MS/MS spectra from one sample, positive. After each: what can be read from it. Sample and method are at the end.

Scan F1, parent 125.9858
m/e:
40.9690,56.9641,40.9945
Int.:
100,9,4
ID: Likely inorganic or metal-containing ion. A better scan would help confirm this. Elutes at 41 s.

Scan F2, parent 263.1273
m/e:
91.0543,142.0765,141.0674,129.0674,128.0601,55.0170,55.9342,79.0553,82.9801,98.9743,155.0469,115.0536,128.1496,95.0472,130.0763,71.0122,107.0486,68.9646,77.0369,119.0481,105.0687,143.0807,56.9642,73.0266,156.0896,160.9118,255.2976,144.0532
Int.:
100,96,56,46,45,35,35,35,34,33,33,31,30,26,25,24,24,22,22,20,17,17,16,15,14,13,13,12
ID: Main product ions: 91.0543 C7H7+, 55.0170 C3H3O+. C15H19O4+; most likely C15H18O4 as [M+H]+. No structure assigned. Much of the strong signal is not assigned to this ion. Elutes at 42 s.

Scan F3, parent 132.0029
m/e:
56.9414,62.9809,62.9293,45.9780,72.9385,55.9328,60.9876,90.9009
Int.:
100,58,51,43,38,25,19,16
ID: Likely inorganic or metal-containing ion. A better scan would help confirm this. Elutes at 48 s.

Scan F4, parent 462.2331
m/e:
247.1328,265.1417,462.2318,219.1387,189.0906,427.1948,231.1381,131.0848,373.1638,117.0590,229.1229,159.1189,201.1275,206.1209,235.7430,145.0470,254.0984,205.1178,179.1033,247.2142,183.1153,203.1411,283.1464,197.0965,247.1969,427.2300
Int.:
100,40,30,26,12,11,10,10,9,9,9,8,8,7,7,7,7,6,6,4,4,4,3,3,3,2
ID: Neutral losses: H2O + NH3 to 427.1948. Assigned ions: 265.1417 C15H21O4+, 247.1328 C15H19O3+, 219.1387 C14H19O2+, 189.0906 C12H13O2+. Ion formula probably C21H36NO10+. Elutes at 41 s.

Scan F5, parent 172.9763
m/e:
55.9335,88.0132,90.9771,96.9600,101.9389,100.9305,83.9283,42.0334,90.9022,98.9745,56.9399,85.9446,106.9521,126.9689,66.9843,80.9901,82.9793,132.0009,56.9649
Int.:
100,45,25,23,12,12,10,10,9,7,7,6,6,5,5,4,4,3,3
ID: Likely inorganic or metal-containing ion. Elutes at 46 s.

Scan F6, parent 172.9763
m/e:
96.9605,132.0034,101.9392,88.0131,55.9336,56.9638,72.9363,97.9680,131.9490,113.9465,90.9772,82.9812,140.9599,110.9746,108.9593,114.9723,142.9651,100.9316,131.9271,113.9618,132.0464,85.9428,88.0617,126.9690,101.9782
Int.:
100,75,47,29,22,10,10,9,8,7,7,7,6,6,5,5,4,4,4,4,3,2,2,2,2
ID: Likely inorganic or metal-containing ion. Elutes at 50 s.

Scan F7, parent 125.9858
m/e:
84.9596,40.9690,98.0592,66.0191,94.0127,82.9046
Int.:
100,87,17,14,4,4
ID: Likely inorganic or metal-containing ion. A better scan would help confirm this. Elutes at 40 s.

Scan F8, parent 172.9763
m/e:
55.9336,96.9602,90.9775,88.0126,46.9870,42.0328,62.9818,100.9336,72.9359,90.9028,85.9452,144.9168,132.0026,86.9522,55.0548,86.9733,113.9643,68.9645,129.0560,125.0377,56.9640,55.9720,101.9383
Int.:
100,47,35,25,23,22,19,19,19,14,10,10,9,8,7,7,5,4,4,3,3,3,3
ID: Likely inorganic or metal-containing ion. Elutes at 50 s.

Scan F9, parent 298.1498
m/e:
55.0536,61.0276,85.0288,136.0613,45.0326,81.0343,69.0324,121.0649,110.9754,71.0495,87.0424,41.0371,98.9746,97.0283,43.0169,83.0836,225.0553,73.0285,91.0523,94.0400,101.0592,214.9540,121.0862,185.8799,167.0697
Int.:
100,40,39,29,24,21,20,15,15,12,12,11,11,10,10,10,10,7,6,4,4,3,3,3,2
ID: Ion formula probably C11H24NO8+. Elutes at 40 s.
Possible structures for C11H20O8 [M+NH4]+ (probability): CCCOC(=O)COC1OC(CO)C(O)C(O)C1O (0.05); CC1OC(CO)C(OC2OC(CO)C(O)C2O)C1O (0.03); C=C(COC1OC(CO)C(O)C(O)C1O)C(O)CO (0.03); not listed (0.89)

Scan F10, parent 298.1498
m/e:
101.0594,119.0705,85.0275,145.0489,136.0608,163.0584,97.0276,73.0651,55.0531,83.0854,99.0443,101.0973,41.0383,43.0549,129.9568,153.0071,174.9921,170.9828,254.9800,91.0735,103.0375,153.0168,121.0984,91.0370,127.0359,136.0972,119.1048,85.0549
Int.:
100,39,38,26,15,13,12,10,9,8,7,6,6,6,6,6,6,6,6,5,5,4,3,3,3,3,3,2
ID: Ion formula probably C11H24NO8+. A better scan would help confirm this. Elutes at 39 s.

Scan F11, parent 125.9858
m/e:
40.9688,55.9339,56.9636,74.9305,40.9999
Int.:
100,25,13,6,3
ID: Likely inorganic or metal-containing ion. Elutes at 45 s.

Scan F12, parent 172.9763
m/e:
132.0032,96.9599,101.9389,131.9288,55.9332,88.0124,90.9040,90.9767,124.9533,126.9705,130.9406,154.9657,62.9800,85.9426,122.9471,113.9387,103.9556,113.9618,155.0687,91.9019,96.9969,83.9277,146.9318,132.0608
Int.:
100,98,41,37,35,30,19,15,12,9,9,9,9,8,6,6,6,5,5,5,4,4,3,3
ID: Likely inorganic or metal-containing ion. Elutes at 42 s.

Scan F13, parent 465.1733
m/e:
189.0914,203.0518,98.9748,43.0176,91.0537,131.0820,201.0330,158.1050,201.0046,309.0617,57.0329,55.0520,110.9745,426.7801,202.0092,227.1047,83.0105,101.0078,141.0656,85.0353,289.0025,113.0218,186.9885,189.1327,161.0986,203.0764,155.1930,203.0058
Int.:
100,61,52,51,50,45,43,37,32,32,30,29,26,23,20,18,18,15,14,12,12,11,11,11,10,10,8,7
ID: Neutral losses: C12H20O10 to 141.0656. Ion formula probably C21H30NaO10+. A better scan would help confirm this. Elutes at 52 s.

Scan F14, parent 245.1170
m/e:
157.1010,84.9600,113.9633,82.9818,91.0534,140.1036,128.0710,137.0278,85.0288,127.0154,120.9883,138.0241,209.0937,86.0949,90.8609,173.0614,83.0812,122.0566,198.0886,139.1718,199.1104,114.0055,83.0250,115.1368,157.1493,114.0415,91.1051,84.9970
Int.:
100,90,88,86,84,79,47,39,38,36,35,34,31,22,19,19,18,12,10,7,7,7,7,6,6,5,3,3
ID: By mass alone: 157.1010 C12H13+, 85.0288 C4H5O2+. Formula: undetermined. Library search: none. Elutes at 41 s.

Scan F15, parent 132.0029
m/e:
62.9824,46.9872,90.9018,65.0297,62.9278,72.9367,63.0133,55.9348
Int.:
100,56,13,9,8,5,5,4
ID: Likely inorganic or metal-containing ion. Elutes at 46 s.

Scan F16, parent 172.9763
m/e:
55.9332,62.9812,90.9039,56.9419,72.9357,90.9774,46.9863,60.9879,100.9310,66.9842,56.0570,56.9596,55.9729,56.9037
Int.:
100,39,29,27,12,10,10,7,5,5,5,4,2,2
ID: Likely inorganic or metal-containing ion. Elutes at 46 s.

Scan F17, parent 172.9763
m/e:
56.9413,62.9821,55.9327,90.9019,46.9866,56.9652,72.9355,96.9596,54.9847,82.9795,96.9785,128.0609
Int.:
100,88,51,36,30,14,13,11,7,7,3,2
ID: Likely inorganic or metal-containing ion. Elutes at 42 s.

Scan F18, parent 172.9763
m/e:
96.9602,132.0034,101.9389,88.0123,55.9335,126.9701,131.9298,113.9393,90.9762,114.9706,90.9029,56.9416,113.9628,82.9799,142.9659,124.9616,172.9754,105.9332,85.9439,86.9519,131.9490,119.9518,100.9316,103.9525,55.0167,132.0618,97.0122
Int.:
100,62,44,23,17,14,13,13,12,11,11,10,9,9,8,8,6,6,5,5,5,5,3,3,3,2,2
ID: Likely inorganic or metal-containing ion. Elutes at 46 s.

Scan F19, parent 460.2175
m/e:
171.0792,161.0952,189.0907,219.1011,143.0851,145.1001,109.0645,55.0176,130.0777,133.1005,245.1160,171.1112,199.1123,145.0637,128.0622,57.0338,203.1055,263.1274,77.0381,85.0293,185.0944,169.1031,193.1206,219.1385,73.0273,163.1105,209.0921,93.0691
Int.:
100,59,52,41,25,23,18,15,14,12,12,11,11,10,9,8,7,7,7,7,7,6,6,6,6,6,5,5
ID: Main product ions: 219.1011 C13H15O3+, 189.0907 C12H13O2+, 171.0792 C12H11O+, 161.0952 C11H13O+, 145.1001 C11H13+, 143.0851 C11H11+. C21H34NO10+; most likely C21H30O10 as [M+NH4]+. No structure assigned. Elutes at 52 s.

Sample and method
Organism or sample type: Thapsia garganica
Preparation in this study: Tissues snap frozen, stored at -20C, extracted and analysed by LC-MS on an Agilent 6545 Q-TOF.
Study: Thapsia Chemical Defense
